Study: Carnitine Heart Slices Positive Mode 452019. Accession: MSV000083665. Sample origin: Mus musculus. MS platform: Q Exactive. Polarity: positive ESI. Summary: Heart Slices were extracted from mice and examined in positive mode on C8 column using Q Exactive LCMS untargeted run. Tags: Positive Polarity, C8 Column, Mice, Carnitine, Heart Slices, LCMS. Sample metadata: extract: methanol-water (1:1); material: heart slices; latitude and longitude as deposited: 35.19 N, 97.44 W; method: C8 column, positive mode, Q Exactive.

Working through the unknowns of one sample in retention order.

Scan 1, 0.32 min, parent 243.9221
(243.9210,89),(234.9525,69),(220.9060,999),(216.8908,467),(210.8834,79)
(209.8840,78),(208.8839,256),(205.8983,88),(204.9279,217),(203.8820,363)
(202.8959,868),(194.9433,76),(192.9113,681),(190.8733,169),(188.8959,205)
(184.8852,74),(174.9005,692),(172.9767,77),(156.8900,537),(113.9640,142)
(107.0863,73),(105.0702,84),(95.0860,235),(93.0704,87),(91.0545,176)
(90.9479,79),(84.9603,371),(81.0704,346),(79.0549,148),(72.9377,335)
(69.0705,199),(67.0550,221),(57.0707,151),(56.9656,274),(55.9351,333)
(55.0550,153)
Likely inorganic or metal-containing ion. Confidence 0.65.

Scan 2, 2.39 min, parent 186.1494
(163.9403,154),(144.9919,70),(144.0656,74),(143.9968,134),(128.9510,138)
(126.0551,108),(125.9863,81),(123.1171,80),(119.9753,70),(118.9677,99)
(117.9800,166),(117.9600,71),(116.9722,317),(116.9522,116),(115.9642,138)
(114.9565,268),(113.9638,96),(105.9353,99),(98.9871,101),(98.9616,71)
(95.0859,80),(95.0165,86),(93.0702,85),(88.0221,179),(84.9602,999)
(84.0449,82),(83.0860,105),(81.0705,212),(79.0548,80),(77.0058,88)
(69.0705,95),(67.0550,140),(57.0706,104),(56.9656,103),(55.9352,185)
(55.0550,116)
Ion formula probably C10H20NO2+. Much of the strong signal is not assigned to this ion.

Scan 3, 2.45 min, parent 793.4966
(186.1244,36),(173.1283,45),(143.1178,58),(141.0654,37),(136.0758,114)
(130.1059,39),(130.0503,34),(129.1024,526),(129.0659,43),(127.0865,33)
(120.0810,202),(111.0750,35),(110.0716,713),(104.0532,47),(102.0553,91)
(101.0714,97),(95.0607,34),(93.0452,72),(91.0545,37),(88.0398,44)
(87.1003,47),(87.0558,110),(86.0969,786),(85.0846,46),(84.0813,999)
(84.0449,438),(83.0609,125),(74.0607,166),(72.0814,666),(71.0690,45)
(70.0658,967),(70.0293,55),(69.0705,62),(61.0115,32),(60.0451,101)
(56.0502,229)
By mass alone: 120.0810 C8H10N+, 110.0716 C5H8N3+, 102.0553 C4H8NO2+, 101.0714 C4H9N2O+, 93.0452 C5H5N2+, 87.0558 C3H7N2O+, 86.0969 C5H12N+, 84.0813 C5H10N+, 84.0449 C4H6NO+, 83.0609 C4H7N2+, 74.0607 C3H8NO+, 72.0814 C4H10N+, 70.0658 C4H8N+, 70.0293 C3H4NO+, 69.0705 C5H9+, 60.0451 C2H6NO+, 56.0502 C3H6N+. Often a marker: 120.0810 (phenylalanine immonium), 110.0716 (histidine immonium), 86.0969 (leucine or isoleucine immonium); isomers are possible. Formula: undetermined. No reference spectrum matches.

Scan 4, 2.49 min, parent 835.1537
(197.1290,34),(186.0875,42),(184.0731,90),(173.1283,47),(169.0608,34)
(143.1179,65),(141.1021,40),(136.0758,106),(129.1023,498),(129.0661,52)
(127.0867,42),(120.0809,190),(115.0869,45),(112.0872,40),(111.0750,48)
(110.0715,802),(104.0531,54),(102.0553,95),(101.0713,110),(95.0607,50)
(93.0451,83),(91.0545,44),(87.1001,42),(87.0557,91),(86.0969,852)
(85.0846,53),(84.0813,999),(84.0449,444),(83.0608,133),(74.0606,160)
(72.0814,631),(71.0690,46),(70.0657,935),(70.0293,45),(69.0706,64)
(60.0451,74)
By mass alone: 129.0661 C5H9N2O2+, 120.0809 C8H10N+, 110.0715 C5H8N3+, 102.0553 C4H8NO2+, 101.0713 C4H9N2O+, 95.0607 C5H7N2+, 93.0451 C5H5N2+, 87.0557 C3H7N2O+, 86.0969 C5H12N+, 84.0813 C5H10N+, 84.0449 C4H6NO+, 83.0608 C4H7N2+, 74.0606 C3H8NO+, 72.0814 C4H10N+, 70.0657 C4H8N+, 69.0706 C5H9+, 60.0451 C2H6NO+. Often a marker: 120.0809 (phenylalanine immonium), 110.0715 (histidine immonium), 84.0813 (lysine or pipecolate immonium); isomers are possible. Formula: undetermined. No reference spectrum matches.

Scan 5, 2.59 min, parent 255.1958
(255.1942,185) <precursor>,(239.1593,204),(237.1848,457) <C15H25O2+ (loss of H2O)>,(237.1483,143),(195.1376,310) <C12H19O2+ (loss of C3H8O)>
(149.1323,165) <C11H17+>,(135.1167,342) <C10H15+>,(133.1015,189) <C10H13+>,(125.0966,140) <C8H13O+>,(123.1169,175) <C9H15+>
(121.1011,304) <C9H13+>,(119.0857,166) <C9H11+>,(111.0809,188) <C7H11O+>,(109.1014,518) <C8H13+>,(107.0857,363) <C8H11+>
(105.0701,146) <C8H9+>,(97.1017,401) <C7H13+>,(97.0653,210) <C6H9O+>,(95.0860,999) <C7H11+>,(95.0497,139) <C6H7O+>
(93.0702,562) <C7H9+>,(91.0547,207) <C7H7+>,(88.0761,187),(85.1014,135) <C6H13+>,(85.0653,163) <C5H9O+>
(83.0860,576) <C6H11+>,(83.0497,145) <C5H7O+>,(81.0704,927) <C6H9+>,(79.0549,420) <C6H7+>,(71.0862,315) <C5H11+>
(71.0499,206) <C4H7O+>,(69.0705,781) <C5H9+>,(67.0549,643) <C5H7+>,(57.0706,810) <C4H9+>,(57.0342,136) <C3H5O+>
(55.0550,586) <C4H7+>
Tentatively 14-methoxy-14-oxotetradecanoic acid, COC(=O)CCCCCCCCCCCCC(=O)O or a related isomer (C15H28O4, [M+H-H2O]+). Confidence 0.51.
Possible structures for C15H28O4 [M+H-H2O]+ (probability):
  14-methoxy-14-oxotetradecanoic acid, COC(=O)CCCCCCCCCCCCC(=O)O (37%)
  not listed (63%)

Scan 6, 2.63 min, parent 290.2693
(290.2687,999) <precursor>,(288.2893,25),(288.2531,34),(274.0913,12),(272.2588,18) <C16H34NO2+ (loss of H2O)>
(243.2511,56),(242.2477,353) <C15H32NO+ (loss of CH4O2)>,(167.0337,9),(122.0813,56) <C4H12NO3+>,(121.0287,17)
(118.0864,65) <C5H12NO2+>,(116.0709,24) <C5H10NO2+>,(105.0702,8),(102.0552,10),(95.0860,13)
(95.0495,10),(93.0703,9),(91.0548,10),(89.0795,11),(88.0762,321) <C4H10NO+>
(86.0605,17) <C4H8NO+>,(85.1017,15) <C6H13+>,(81.0704,12),(79.0548,9),(74.0606,94) <C3H8NO+>
(71.0862,45) <C5H11+>,(69.0705,15) <C5H9+>,(68.0501,10),(67.0549,13),(60.0452,25) <C2H6NO+>
(58.0659,66) <C3H8N+>,(57.0707,88) <C4H9+>,(56.0503,95) <C3H6N+>,(55.0550,10)
Ion C16H36NO3+, likely [M+H]+ of C16H35NO3; structure open. Likely class: Organonitrogen compounds. Confidence 0.88.
Possible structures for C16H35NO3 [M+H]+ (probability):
  N,N-bis(2-hydroxyethyl)dodecan-1-amine oxide, CCCCCCCCCCCC[N+]([O-])(CCO)CCO (49%)
  not listed (51%)

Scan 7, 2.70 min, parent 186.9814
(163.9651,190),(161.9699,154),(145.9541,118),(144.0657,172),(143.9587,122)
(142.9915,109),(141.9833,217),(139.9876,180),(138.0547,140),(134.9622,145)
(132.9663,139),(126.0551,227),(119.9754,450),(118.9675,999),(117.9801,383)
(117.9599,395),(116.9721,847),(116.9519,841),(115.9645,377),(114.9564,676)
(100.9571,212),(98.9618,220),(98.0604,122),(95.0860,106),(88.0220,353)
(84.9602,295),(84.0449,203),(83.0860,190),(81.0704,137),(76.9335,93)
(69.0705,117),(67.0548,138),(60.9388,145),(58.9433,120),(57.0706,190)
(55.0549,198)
Likely inorganic or metal-containing ion. Confidence 0.80.

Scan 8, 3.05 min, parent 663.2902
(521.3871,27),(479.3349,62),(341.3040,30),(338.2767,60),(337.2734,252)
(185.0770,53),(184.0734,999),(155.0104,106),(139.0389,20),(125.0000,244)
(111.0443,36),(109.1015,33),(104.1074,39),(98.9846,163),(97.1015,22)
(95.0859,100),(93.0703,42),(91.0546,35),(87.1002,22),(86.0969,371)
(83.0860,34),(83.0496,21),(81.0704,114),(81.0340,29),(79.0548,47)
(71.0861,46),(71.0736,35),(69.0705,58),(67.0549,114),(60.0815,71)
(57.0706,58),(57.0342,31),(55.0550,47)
By mass alone: 95.0859 C7H11+, 86.0969 C5H12N+, 81.0704 C6H9+, 69.0705 C5H9+, 67.0549 C5H7+, 60.0815 C3H10N+, 57.0706 C4H9+. Formula: undetermined. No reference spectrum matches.

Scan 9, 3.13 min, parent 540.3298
(435.2890,221) <C22H44O6P+>,(398.2976,77),(397.2924,121),(368.3145,68),(356.3241,198)
(355.3203,973) <C22H43O3+>,(341.3044,198),(327.1992,129),(184.0734,752) <C5H15NO4P+>,(155.0106,598) <C3H8O5P+>
(133.0863,144) <C6H13O3+>,(125.0001,237) <C2H6O4P+>,(120.0659,69) <C4H10NO3+>,(109.1013,71) <C8H13+>,(106.0503,422) <C3H8NO3+>
(104.1073,394) <C5H14NO+>,(102.0554,527) <C4H8NO2+>,(98.9845,634) <H4O4P+>,(97.1018,70) <C7H13+>,(95.0860,364) <C7H11+>
(93.0705,128) <C7H9+>,(91.0547,143) <C7H7+>,(89.0600,283) <C4H9O2+>,(88.0398,999) <C3H6NO2+>,(86.0969,436) <C5H12N+>
(85.1017,258) <C6H13+>,(83.0860,148) <C6H11+>,(81.0705,208) <C6H9+>,(71.0862,548) <C5H11+>,(69.0706,150) <C5H9+>
(67.0548,252) <C5H7+>,(60.0451,192) <C2H6NO+>,(57.0707,623) <C4H9+>,(57.0342,166) <C3H5O+>,(56.0502,201) <C3H6N+>
(55.0550,136) <C4H7+>
A weak lead: LPS 19:0, C25H50NO9P, [M+H]+. Confidence 0.68.

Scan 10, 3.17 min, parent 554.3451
(449.3006,249),(382.3298,60),(370.3395,227),(369.3363,993) <C23H45O3+>,(313.2735,149) <C19H37O3+>
(311.2912,48),(291.0029,117),(184.0734,883) <C5H15NO4P+>,(173.0207,60) <C3H10O6P+>,(155.0105,649) <C3H8O5P+>
(125.0000,212) <C2H6O4P+>,(109.1013,142) <C8H13+>,(106.0503,482) <C3H8NO3+>,(104.1074,345) <C5H14NO+>,(98.9846,721) <H4O4P+>
(97.1014,112) <C7H13+>,(95.0859,346) <C7H11+>,(93.0700,92) <C7H9+>,(91.0546,140) <C7H7+>,(89.0602,61) <C4H9O2+>
(89.0431,45),(88.0397,999) <C3H6NO2+>,(86.0969,395) <C5H12N+>,(85.1017,204) <C6H13+>,(83.0860,173) <C6H11+>
(81.0704,322) <C6H9+>,(79.0549,49) <C6H7+>,(72.0450,114) <C3H6NO+>,(71.0861,368) <C5H11+>,(69.0706,192) <C5H9+>
(67.0549,236) <C5H7+>,(60.0815,43) <C3H10N+>,(60.0450,232) <C2H6NO+>,(57.0706,676) <C4H9+>,(57.0343,126) <C3H5O+>
(55.0548,202) <C4H7+>
A weak lead: LPS 20:0, C26H52NO9P, [M+H]+. Confidence 0.66.

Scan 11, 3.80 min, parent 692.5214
(553.5094,26),(552.5051,187),(551.5032,679) <C35H67O4+>,(282.2792,75) <C18H36NO+>,(185.0771,69)
(184.0733,999) <C5H15NO4P+>,(124.9997,166) <C2H6O4P+>,(109.1012,85) <C8H13+>,(98.9849,50) <H4O4P+>,(97.1016,29)
(95.0858,198) <C7H11+>,(86.0969,327) <C5H12N+>,(85.1016,141) <C6H13+>,(83.0861,96) <C6H11+>,(81.0705,139) <C6H9+>
(71.0861,203) <C5H11+>,(71.0736,27),(69.0705,74) <C5H9+>,(67.0548,117) <C5H7+>,(60.0816,59) <C3H10N+>
(57.0706,294) <C4H9+>,(55.0549,40) <C4H7+>
Ion formula probably C37H75NO8P+. This scan alone may not settle the call. Confidence 0.66.

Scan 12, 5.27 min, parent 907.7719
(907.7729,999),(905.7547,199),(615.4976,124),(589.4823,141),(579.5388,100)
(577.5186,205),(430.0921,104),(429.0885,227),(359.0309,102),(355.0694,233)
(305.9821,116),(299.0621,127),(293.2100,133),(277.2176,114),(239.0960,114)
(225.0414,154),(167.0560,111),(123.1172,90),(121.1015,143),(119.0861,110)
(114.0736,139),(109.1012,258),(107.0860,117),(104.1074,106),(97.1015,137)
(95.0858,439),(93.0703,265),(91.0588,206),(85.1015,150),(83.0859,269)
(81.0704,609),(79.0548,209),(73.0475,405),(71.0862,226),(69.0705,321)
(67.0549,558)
By mass alone: 123.1172 C9H15+, 121.1015 C9H13+, 119.0861 C9H11+, 109.1012 C8H13+, 107.0860 C8H11+, 104.1074 C5H14NO+, 97.1015 C7H13+, 95.0858 C7H11+, 93.0703 C7H9+, 85.1015 C6H13+, 83.0859 C6H11+, 81.0704 C6H9+, 79.0548 C6H7+, 71.0862 C5H11+, 69.0705 C5H9+, 67.0549 C5H7+. Often a marker: 104.1074 (choline); isomers are possible. Formula: undetermined. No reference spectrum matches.

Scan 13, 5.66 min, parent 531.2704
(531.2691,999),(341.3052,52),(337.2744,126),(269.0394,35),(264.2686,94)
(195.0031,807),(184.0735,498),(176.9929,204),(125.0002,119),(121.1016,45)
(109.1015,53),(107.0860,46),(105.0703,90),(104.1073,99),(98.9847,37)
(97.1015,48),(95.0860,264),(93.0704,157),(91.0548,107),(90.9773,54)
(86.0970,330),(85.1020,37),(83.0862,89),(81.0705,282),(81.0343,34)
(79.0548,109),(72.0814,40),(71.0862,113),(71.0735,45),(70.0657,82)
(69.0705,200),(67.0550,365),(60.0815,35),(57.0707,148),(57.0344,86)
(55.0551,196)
By mass alone: 121.1016 C9H13+, 109.1015 C8H13+, 107.0860 C8H11+, 105.0703 C8H9+, 104.1073 C5H14NO+, 97.1015 C7H13+, 95.0860 C7H11+, 93.0704 C7H9+, 91.0548 C7H7+, 86.0970 C5H12N+, 83.0862 C6H11+, 81.0705 C6H9+, 79.0548 C6H7+, 71.0862 C5H11+, 70.0657 C4H8N+, 69.0705 C5H9+, 67.0550 C5H7+, 57.0707 C4H9+, 57.0344 C3H5O+, 55.0551 C4H7+. Formula: undetermined. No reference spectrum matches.

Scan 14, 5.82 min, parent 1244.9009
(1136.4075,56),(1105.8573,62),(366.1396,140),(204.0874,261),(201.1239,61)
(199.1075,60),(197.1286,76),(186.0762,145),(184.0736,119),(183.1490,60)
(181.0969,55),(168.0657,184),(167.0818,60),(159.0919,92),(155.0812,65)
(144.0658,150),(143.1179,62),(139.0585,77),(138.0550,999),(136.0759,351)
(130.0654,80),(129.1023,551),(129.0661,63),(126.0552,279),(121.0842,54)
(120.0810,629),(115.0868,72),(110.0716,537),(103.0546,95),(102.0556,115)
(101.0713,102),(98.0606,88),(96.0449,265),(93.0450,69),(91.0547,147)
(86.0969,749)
By mass alone: 159.0919 C10H11N2+, 144.0658 C6H10NO3+, 130.0654 C9H8N+, 129.0661 C5H9N2O2+, 126.0552 C6H8NO2+, 120.0810 C8H10N+, 115.0868 C5H11N2O+, 110.0716 C5H8N3+, 103.0546 C8H7+, 102.0556 C4H8NO2+, 101.0713 C4H9N2O+, 98.0606 C5H8NO+, 96.0449 C5H6NO+, 93.0450 C5H5N2+, 91.0547 C7H7+, 86.0969 C5H12N+. Often a marker: 120.0810 (phenylalanine immonium), 110.0716 (histidine immonium); isomers are possible. Formula: undetermined. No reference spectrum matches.

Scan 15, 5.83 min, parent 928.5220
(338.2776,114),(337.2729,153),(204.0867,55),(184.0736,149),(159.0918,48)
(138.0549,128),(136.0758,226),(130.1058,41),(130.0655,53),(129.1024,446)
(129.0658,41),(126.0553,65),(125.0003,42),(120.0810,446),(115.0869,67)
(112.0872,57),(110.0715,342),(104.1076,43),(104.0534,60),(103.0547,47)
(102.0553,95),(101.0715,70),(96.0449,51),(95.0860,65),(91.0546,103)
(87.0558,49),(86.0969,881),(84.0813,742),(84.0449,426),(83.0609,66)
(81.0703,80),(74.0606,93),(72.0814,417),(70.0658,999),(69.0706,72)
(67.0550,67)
By mass alone: 130.0655 C9H8N+, 126.0553 C6H8NO2+, 120.0810 C8H10N+, 115.0869 C5H11N2O+, 112.0872 C5H10N3+, 110.0715 C5H8N3+, 102.0553 C4H8NO2+, 101.0715 C4H9N2O+, 96.0449 C5H6NO+, 95.0860 C7H11+, 91.0546 C7H7+, 86.0969 C5H12N+, 84.0813 C5H10N+, 84.0449 C4H6NO+, 83.0609 C4H7N2+, 81.0703 C6H9+, 74.0606 C3H8NO+, 72.0814 C4H10N+, 70.0658 C4H8N+, 69.0706 C5H9+, 67.0550 C5H7+. Often a marker: 120.0810 (phenylalanine immonium), 110.0715 (histidine immonium), 84.0813 (lysine or pipecolate immonium); isomers are possible. Formula: undetermined. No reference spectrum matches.

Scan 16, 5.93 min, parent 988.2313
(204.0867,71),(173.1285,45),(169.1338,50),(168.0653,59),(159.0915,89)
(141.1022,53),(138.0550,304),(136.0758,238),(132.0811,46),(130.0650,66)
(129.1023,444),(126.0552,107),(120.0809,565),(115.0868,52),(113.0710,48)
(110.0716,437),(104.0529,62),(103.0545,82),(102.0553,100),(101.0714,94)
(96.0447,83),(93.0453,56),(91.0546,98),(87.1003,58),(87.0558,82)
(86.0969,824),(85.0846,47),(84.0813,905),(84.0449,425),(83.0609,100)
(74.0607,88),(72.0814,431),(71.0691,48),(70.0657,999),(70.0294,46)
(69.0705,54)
By mass alone: 159.0915 C10H11N2+, 130.0650 C9H8N+, 126.0552 C6H8NO2+, 120.0809 C8H10N+, 115.0868 C5H11N2O+, 110.0716 C5H8N3+, 103.0545 C8H7+, 102.0553 C4H8NO2+, 101.0714 C4H9N2O+, 96.0447 C5H6NO+, 93.0453 C5H5N2+, 91.0546 C7H7+, 87.0558 C3H7N2O+, 86.0969 C5H12N+, 84.0813 C5H10N+, 84.0449 C4H6NO+, 83.0609 C4H7N2+, 74.0607 C3H8NO+, 72.0814 C4H10N+, 70.0657 C4H8N+, 69.0705 C5H9+. Often a marker: 120.0809 (phenylalanine immonium), 110.0716 (histidine immonium), 86.0969 (leucine or isoleucine immonium); isomers are possible. Formula: undetermined. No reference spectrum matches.
